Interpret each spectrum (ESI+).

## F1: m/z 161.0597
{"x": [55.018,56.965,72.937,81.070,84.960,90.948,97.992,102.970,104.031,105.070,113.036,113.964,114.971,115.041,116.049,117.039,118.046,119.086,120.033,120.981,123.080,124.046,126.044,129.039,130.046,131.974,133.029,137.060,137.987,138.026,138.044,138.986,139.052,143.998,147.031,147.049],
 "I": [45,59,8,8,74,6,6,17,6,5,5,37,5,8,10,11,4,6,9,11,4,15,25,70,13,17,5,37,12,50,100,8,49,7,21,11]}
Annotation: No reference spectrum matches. Formula: undetermined. Small ions: 116.049 C8H6N+, 81.070 C6H9+, 55.018 C3H3O+. Retention time: 1.5 min.

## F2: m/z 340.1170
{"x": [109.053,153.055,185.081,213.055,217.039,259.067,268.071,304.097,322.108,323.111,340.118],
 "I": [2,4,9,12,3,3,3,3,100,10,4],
 "ion": ["","","C9H13O4+","C13H9O3+","","","","","C19H16NO4+ (H2O lost)","","precursor"]}
Annotation: Ion C19H18NO5+, likely [M+H]+ of C19H17NO5; structure open. Estimated probability 0.88. Retention time: 1.8 min.

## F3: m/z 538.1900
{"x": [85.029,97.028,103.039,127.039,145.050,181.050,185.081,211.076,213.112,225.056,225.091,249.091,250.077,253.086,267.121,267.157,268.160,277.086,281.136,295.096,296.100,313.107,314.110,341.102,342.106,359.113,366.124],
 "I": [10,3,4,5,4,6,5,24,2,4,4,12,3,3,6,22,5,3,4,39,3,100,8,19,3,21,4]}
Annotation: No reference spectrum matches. Candidate ion formulas, none certain: C20H32N3O14+ 0.13. Small ions: 85.029 C4H5O2+. Retention time: 2.1 min.

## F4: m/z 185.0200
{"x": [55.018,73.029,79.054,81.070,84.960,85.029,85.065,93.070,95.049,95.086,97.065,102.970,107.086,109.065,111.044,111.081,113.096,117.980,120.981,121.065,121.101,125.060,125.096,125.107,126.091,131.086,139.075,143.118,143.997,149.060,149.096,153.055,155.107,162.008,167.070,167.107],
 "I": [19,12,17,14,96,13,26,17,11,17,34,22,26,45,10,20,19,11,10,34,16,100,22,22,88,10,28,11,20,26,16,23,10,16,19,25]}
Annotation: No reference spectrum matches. Formula: undetermined. Small ions: 85.029 C4H5O2+, 73.029 C3H5O2+, 55.018 C3H3O+. Retention time: 0.7 min.

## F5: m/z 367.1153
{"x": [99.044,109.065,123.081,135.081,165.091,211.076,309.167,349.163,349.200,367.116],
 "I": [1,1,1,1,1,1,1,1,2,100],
 "ion": ["C5H7O2+","C7H9O+","","C9H11O+","C10H13O2+","C14H11O2+","","","","precursor"]}
Annotation: Ion C19H20NaO6+, likely [M+Na]+ of C19H20O6; structure open. This ion alone may not settle the call. Estimated probability 0.91. Retention time: 2.4 min.

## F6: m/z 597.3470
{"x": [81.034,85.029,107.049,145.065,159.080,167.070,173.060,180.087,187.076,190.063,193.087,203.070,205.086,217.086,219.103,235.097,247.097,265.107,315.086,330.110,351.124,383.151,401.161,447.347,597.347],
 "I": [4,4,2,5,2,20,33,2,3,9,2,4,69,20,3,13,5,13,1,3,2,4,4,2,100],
 "ion": ["C5H5O+","C4H5O2+","","C10H9O+","","C9H11O3+","C11H9O2+","","C12H11O2+","C11H10O3+•","","C12H11O3+","C12H13O3+","C13H13O3+","","C13H15O4+","C14H15O4+","C14H17O5+","","","","C13H28NaO11+","","","precursor"]}
Annotation: Ion C26H54NaO13+, likely [M+Na]+ of C26H54O13; structure open. This ion alone may not settle the call. Estimated probability 0.72. Retention time: 2.7 min.

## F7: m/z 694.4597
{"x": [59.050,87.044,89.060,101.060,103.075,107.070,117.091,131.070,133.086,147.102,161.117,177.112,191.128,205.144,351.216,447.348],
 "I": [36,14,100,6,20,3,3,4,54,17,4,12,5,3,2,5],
 "ion": ["C3H7O+","C4H7O2+","C4H9O2+","C5H9O2+","C5H11O2+","","","","C6H13O3+","C7H15O3+","C8H17O3+","C8H17O4+","C9H19O4+","","",""]}
Annotation: Ion C31H68NO15+, likely [M+NH4]+ of C31H64O15; structure open. Estimated probability 0.84. Retention time: 3.0 min.

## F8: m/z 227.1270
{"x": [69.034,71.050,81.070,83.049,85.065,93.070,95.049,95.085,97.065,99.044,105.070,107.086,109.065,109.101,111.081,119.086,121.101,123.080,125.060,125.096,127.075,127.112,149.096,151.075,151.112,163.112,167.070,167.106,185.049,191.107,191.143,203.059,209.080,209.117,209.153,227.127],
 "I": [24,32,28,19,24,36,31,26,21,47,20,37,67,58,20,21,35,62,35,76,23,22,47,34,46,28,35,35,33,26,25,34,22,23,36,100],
 "ion": ["C4H5O+","C4H7O+","C6H9+","C5H7O+","C5H9O+","C7H9+","C6H7O+","C7H11+","C6H9O+","C5H7O2+","C8H9+","C8H11+","C7H9O+","C8H13+","C7H11O+","C9H11+","C9H13+","","C7H9O2+","C8H13O+","C7H11O2+","C8H15O+","C10H13O+ (C2H6O3 lost)","C9H11O2+ (C3H8O2 lost)","C10H15O+ (C2H4O3 lost)","C11H15O+ (CH2O2 + H2O lost)","C9H11O3+ (C3H8O lost)","C10H15O2+ (C2H4O2 lost)","","C12H15O2+ (2 H2O lost)","","","","C12H17O3+ (H2O lost)","","precursor"]}
Annotation: Best ion formula, uncertain: C12H19O4+. This scan alone may not settle the call. Estimated probability 0.86. Retention time: 1.5 min.
Possible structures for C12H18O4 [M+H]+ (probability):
- 3,7-Dimethyl-2E,6E-decadien-1,10-dioic acid, CC(=CC(=O)O)CCC=C(C)CCC(=O)O 0.04
- [(2E,6E)-8-acetyloxyocta-2,6-dienyl] acetate, CC(=O)OCC=CCCC=CCOC(C)=O 0.04
- 3, 5, 7-trimethyl-2, 5-octadienedioic-8-methyl ester, COC(=O)C(C)C=C(C)CC(C)=CC(=O)O 0.03
- something else 0.89

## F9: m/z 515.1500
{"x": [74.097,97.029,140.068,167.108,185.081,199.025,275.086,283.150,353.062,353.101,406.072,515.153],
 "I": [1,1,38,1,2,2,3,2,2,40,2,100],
 "ion": ["","","","","C9H13O4+","C8H7O6+","","C22H19+","C17H14NaO7+","C18H18NaO6+","","precursor"]}
Annotation: Best ion formula, uncertain: C24H28NaO11+. This ion alone may not settle the call. Estimated probability 0.62. Retention time: 1.8 min.

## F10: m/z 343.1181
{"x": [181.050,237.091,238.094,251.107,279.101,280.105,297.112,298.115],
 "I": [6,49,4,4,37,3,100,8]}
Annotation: Likely metal adduct ion. Estimated probability 0.54. Retention time: 3.0 min.

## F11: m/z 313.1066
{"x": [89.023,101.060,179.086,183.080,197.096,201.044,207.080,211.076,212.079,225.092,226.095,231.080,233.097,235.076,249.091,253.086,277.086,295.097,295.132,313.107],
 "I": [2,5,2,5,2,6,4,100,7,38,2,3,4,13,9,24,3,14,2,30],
 "ion": ["","C5H9O2+","","C13H11O+","","","C15H11O+","C14H11O2+","","C15H13O2+ (C3H4O3 lost)","","","C17H13O+ (CH4O4 lost)","C16H11O2+ (C2H6O3 lost)","C17H13O2+ (CH2O2 + H2O lost)","C16H13O3+ (C2H4O2 lost)","","C18H15O4+ (H2O lost)","","precursor"]}
Annotation: Ion C18H17O5+, likely [M+H]+ of C18H16O5; structure open. Estimated probability 0.72. Retention time: 1.8 min.

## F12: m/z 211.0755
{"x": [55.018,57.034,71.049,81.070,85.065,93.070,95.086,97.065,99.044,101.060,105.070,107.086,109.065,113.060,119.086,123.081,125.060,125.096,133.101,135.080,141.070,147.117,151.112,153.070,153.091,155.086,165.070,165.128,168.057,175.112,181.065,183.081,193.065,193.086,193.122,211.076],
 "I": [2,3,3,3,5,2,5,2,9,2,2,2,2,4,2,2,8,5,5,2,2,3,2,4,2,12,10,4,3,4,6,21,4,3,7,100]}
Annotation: Ion formula C14H11O2+; adduct and structure open. Retention time: 2.4 min.

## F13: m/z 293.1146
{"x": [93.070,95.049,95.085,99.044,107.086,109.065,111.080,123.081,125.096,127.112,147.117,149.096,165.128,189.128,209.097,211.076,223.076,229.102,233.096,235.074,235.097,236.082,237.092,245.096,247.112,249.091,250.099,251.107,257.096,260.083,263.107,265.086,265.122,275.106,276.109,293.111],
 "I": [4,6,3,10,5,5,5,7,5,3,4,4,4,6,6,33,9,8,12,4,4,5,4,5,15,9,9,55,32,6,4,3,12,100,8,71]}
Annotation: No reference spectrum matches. Candidate ion formulas, none certain: C17H18NaO3+ 0.16. Small ions: 107.086 C8H11+. Retention time: 2.1 min.

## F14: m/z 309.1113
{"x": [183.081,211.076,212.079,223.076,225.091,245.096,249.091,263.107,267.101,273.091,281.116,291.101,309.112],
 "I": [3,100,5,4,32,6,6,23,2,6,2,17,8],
 "ion": ["","C14H11O2+ (C5H6O2 lost)","","C15H11O2+ (C4H6O2 lost)","C15H13O2+ (C4H4O2 lost)","C18H13O+ (CH2O2 + H2O lost)","C17H13O2+ (C2H4O2 lost)","C18H15O2+ (CH2O2 lost)","","C19H13O2+ (2 H2O lost)","","C19H15O3+ (H2O lost)","precursor"]}
Annotation: Ion C19H17O4+, likely [M+H]+ of C19H16O4; structure open. Estimated probability 0.86. Retention time: 2.4 min.
Possible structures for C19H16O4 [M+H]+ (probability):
- O=C1C=Cc2ccc(O)c(c2)-c2cc(ccc2O)CCC(=O)C1 (in silico) 0.13
- O=C1C=CC(=O)Cc2ccc(O)c(c2)-c2cc(ccc2O)CC1 (in silico) 0.04
- something else 0.83

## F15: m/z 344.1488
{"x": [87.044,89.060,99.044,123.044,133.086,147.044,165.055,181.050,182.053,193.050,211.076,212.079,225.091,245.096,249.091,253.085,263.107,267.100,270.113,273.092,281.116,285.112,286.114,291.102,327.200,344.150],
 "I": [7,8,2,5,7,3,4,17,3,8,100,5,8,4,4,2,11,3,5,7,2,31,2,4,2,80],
 "ion": ["C4H7O2+","","","C7H7O2+","","","C9H9O3+","C9H9O4+","","C10H9O4+","C14H11O2+","","C15H13O2+","C18H13O+ (CH9NO4 lost)","C17H13O2+ (C2H9NO3 lost)","","C18H15O2+ (CH7NO3 lost)","","C16H16NO3+ (C3H6O2 lost)","C19H13O2+ (H9NO3 lost)","","C17H17O4+ (C2H5NO lost)","","C19H15O3+ (2 H2O + NH3 lost)","","precursor"]}
Annotation: Best ion formula, uncertain: C19H22NO5+. Estimated probability 0.84. Retention time: 1.6 min.

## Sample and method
Organism or sample type: Homo sapiens
Mass spectrometer: Q Exactive
Sample: clinical group: healthy; material: vagina; method: C18 positive ESI, Q Exactive; extract: ethanol-water (9:1)
Study: Amerindians UrbanizationGradient
MassIVE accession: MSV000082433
